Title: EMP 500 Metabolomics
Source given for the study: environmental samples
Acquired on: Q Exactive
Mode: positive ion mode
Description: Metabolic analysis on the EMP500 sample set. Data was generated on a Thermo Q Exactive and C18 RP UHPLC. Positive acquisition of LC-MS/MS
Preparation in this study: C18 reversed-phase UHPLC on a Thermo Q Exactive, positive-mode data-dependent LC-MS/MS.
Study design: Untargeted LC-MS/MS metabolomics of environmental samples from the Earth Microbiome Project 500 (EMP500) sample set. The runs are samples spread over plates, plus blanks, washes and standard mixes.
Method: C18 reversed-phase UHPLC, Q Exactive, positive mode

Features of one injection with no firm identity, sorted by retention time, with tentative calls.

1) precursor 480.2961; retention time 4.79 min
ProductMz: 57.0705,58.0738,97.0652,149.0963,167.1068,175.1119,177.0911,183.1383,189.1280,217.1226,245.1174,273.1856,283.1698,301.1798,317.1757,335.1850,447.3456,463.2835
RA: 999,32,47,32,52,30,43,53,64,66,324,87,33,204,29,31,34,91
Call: Ion formula probably C26H42NO7+. A better scan would help confirm this. Estimated probability 0.77.

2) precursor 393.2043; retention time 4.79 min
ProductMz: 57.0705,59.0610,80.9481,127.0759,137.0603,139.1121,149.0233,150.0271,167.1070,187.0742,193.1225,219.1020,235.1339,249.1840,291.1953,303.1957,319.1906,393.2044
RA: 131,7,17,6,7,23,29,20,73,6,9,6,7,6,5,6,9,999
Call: Ion formula probably C23H30NaO4+. This ion alone may not settle the call. Estimated probability 0.62.

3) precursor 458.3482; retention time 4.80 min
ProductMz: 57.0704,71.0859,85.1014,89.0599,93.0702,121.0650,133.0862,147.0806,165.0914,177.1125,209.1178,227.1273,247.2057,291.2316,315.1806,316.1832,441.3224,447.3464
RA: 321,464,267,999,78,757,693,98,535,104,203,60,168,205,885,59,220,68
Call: Losses from the precursor: NH3 to 441.3224. Main product ions: 315.1806 C16H27O6+, 165.0914 C10H13O2+, 121.0650 C8H9O+, 71.0859 C5H11+. [M+NH4]+ of C25H44O6; a weak lead is CCCCCCCCCc1ccc(OCCOCCOCCOCCOCCO)cc1 or something close to it. Class: Benzene and substituted derivatives. Estimated probability 0.51.
Chance of each structure for C25H44O6 [M+NH4]+: CCCCCCC(C)(C)c1ccc(OCCOCCOCCOCCOCCO)cc1: 28% | CCCCCCCCCc1ccc(OCCOCCOCCOCCOCCO)cc1: 14% | something else: 58%
